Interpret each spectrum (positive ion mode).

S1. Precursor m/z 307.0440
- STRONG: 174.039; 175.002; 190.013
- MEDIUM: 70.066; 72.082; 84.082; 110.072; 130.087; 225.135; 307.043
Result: Likely Inosine, O=c1nc[nH]c2c1ncn2C1OC(CO)C(O)C1O (C10H12N4O5, [M+K]+). Confidence 0.82. RT = 0.4 min.
Peak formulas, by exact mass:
  70.066 C4H8N+
  72.082 C4H10N+
  84.082 C5H10N+
  110.072 C5H8N3+
  174.039 C4H6N4O4+•
  175.002 C5H4KN4O+
  307.043 C10H12KN4O5+ precursor

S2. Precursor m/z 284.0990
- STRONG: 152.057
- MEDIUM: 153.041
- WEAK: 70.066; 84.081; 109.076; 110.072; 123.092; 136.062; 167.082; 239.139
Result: Tentatively Guanosine, Nc1nc2c(ncn2C2OC(CO)C(O)C2O)c(=O)[nH]1 (C10H13N5O5, [M+H]+). Class: Purine nucleosides. Confidence 0.65. RT = 0.4 min.
Peak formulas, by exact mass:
  70.066 C4H8N+
  84.081 C5H10N+
  152.057 C5H6N5O+
  153.041 C5H5N4O2+
Ranked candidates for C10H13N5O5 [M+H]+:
  Guanosine, Nc1nc2c(ncn2C2OC(CO)C(O)C2O)c(=O)[nH]1: 0.65
  other: 0.35

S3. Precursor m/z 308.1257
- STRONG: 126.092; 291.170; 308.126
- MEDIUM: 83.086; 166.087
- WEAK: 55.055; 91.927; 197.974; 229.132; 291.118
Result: Tentatively 3-(4-hydroxyphenyl)-N-[2-(4-hydroxyphenyl)ethyl]propanamide, O=C(CCc1ccc(O)cc1)NCCc1ccc(O)cc1 (C17H19NO3, [M+Na]+). Class: Phenols. This ion alone may not settle the call. Confidence 0.68. RT = 3.3 min.
Peak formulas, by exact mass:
  55.055 C4H7+
  83.086 C6H11+
  126.092 C7H12NO+
  166.087 C9H12NO2+
  308.126 C17H19NNaO3+ precursor

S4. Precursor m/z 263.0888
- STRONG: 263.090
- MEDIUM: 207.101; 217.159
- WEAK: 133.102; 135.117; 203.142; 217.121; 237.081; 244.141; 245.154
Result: Tentative composition C12H16NaO5+. A better scan would help confirm this. RT = 3.7 min

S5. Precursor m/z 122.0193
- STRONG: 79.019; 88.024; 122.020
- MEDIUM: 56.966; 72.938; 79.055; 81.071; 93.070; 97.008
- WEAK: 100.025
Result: No annotation. RT = 3.8 min

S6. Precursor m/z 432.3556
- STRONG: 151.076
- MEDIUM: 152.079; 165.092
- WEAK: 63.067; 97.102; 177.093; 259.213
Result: Tentative composition C28H47O3+. The selected precursor is its M+1 isotope peak. Confidence 0.51. RT = 7.5 min

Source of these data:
Organism: Rattus norvegicus
Instrument: Q Exactive
Study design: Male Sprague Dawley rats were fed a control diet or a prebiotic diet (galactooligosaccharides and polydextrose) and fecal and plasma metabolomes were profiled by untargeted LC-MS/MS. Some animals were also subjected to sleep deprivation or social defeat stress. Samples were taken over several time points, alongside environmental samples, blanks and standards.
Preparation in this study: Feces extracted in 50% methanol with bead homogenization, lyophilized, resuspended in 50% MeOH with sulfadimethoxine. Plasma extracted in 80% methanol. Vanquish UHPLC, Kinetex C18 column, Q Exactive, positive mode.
This injection: method: C18 reverse phase, positive mode, Q Exactive; material: feces; time: time point 4; strain: Sprague Dawley; extract: methanol-water methanol-water (1:1); latitude and longitude as deposited: 42.06 N, 87.67 W; treatment: control diet; sleep: sleep deprivation
Project: ONR Primary - Stool and Plasma
Keywords: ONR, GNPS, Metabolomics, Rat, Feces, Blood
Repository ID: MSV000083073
